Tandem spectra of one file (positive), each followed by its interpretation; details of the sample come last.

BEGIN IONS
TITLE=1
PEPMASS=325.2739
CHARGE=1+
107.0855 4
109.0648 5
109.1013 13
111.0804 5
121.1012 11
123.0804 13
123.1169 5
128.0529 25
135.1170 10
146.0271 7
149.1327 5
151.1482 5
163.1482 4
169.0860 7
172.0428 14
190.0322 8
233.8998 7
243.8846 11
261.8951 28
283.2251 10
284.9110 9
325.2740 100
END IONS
The ion is C20H37O3+. This scan alone may not settle the call. Observed at 7.6 min.

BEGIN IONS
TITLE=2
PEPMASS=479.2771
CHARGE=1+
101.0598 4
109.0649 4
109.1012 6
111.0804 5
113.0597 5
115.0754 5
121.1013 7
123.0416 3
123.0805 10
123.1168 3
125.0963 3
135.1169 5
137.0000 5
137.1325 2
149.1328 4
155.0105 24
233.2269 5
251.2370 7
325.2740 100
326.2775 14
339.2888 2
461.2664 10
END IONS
A weak lead: LPG 17:1, C23H45O9P, [M+H-H2O]+. Estimated probability 0.56. Observed at 7.7 min.
Annotated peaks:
  109.1012 = C8H13+
  111.0804 = C7H11O+
  113.0597 = C6H9O2+
  115.0754 = C6H11O2+
  121.1013 = C9H13+
  123.0805 = C8H11O+
  135.1169 = C10H15+
  137.0000 = C3H6O4P+
  149.1328 = C11H17+
  155.0105 = C3H8O5P+
  233.2269 = C17H29+
  251.2370 = C17H31O+
  325.2740 = C20H37O3+
  461.2664 = C23H42O7P+ (loss of H2O)

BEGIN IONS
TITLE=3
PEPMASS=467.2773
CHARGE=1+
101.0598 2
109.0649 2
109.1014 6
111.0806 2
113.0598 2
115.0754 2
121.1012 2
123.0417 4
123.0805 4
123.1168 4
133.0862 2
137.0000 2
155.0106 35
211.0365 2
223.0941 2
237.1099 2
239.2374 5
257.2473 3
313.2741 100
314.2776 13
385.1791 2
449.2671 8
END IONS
Likely the lipid LPG 16:0 (C22H45O9P, [M+H-H2O]+). Estimated probability 0.75. Observed at 7.8 min.
Annotated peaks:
  109.1014 = C8H13+
  155.0106 = C3H8O5P+
  239.2374 = C16H31O+
  313.2741 = C19H37O3+
  449.2671 = C22H42O7P+ (loss of H2O)

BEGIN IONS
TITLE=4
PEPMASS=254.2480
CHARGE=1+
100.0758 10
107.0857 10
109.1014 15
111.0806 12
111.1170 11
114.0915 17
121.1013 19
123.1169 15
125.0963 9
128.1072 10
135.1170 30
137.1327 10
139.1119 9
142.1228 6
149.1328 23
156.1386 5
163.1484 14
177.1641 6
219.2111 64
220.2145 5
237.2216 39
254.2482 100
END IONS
C16H32NO+; most likely C16H31NO as [M+H]+. No structure assigned. Class: Fatty Acyls. Estimated probability 0.89. Observed at 7.8 min.
Annotated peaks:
  100.0758 = C5H10NO+
  107.0857 = C8H11+
  109.1014 = C8H13+
  111.0806 = C7H11O+
  111.1170 = C8H15+
  114.0915 = C6H12NO+
  121.1013 = C9H13+
  123.1169 = C9H15+
  125.0963 = C8H13O+
  128.1072 = C7H14NO+
  135.1170 = C10H15+
  137.1327 = C10H17+
  139.1119 = C9H15O+
  142.1228 = C8H16NO+
  156.1386 = C9H18NO+ (loss of C7H14)
  177.1641 = C13H21+ (loss of C3H11NO)
  219.2111 = C16H27+ (loss of H2O + NH3)
  237.2216 = C16H29O+ (loss of NH3)
  254.2482 = C16H32NO+ precursor

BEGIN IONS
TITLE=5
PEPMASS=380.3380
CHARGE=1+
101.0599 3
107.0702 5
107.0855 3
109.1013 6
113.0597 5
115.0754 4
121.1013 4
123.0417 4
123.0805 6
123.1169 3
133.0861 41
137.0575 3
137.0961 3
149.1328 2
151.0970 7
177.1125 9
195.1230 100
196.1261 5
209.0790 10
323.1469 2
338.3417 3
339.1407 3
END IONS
Tentatively 3,6,9,12-Tetraoxatetracosan-1-ol, CCCCCCCCCCCCOCCOCCOCCOCCO or a related isomer (C20H42O5, [M+NH4]+). Class: Organooxygen compounds. Estimated probability 0.52. Observed at 7.9 min.
Candidates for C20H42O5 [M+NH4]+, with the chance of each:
  3,6,9,12-Tetraoxatetracosan-1-ol, CCCCCCCCCCCCOCCOCCOCCOCCO (0.52)
  2-[2-[2-[2-(5-methylundecoxy)ethoxy]ethoxy]ethoxy]ethanol, CCCCCCC(C)CCCCOCCOCCOCCOCCO (0.06)
  2-[2-[2-[2-(3-methylundecoxy)ethoxy]ethoxy]ethoxy]ethanol, CCCCCCCCC(C)CCOCCOCCOCCOCCO (0.05)
  2-[2-[2-[2-(10-methylundecoxy)ethoxy]ethoxy]ethoxy]ethanol, CC(C)CCCCCCCCCOCCOCCOCCOCCO (0.04)
  other (0.33)
Annotated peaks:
  107.0702 = C4H11O3+
  109.1013 = C8H13+
  113.0597 = C6H9O2+
  115.0754 = C6H11O2+
  121.1013 = C9H13+
  123.0805 = C8H11O+
  151.0970 = C6H15O4+
  195.1230 = C8H19O5+

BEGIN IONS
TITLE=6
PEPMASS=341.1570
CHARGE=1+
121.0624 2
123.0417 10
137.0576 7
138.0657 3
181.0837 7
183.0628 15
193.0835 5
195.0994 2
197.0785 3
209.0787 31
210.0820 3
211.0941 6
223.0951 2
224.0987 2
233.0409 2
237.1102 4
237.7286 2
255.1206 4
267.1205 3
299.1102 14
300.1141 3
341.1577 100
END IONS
Ion formula probably C15H26NaO7+. Estimated probability 0.60. Observed at 10.3 min.
Annotated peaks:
  121.0624 = C6H10NaO+
  123.0417 = C5H8NaO2+
  137.0576 = C6H10NaO2+
  181.0837 = C8H14NaO3+
  183.0628 = C7H12NaO4+
  193.0835 = C9H14NaO3+
  195.0994 = C9H16NaO3+
  197.0785 = C8H14NaO4+
  209.0787 = C9H14NaO4+
  211.0941 = C9H16NaO4+
  223.0951 = C10H16NaO4+
  237.1102 = C11H18NaO4+
  255.1206 = C11H20NaO5+ (loss of C4H6O2)
  267.1205 = C12H20NaO5+ (loss of C3H6O2)
  299.1102 = C12H20NaO7+ (loss of C3H6)
  341.1577 = C15H26NaO7+ precursor

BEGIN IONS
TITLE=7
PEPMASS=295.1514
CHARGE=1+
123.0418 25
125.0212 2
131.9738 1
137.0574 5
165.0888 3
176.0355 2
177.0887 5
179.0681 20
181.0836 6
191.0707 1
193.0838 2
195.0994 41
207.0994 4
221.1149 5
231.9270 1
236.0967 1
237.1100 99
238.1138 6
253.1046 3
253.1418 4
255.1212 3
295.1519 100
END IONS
C14H24NaO5+; most likely C14H24O5 as [M+Na]+. No structure assigned. Estimated probability 0.80. Observed at 10.3 min.
Candidates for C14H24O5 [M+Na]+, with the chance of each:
  CC(CC1COC(C)(C)O1)C1OC(C)(C)OC1C=O (0.10)
  CC=CC1OC(C)(C)OC1C(O)C1COC(C)(C)O1 (0.05)
  other (0.85)
Annotated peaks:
  123.0418 = C5H8NaO2+
  137.0574 = C6H10NaO2+
  177.0887 = C9H14NaO2+
  179.0681 = C8H12NaO3+
  181.0836 = C8H14NaO3+
  195.0994 = C9H16NaO3+
  221.1149 = C11H18NaO3+ (loss of C3H6O2)
  237.1100 = C11H18NaO4+ (loss of C3H6O)
  253.1418 = C12H22NaO4+ (loss of C2H2O)
  295.1519 = C14H24NaO5+ precursor

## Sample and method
Organism: Pseudomonas sp. GV062
MS platform: Q Exactive
Study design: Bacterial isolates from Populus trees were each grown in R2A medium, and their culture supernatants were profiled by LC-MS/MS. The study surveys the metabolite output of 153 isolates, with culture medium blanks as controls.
Material: culture supernatant
Method: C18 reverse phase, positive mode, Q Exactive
Strain: Pseudomonas sp. GV062
Extract: methanol-water (1:1)
Medium: R2A
Study: Populus trees 153 microbial isolates
Tags: Populus tree, Plant-microbiome
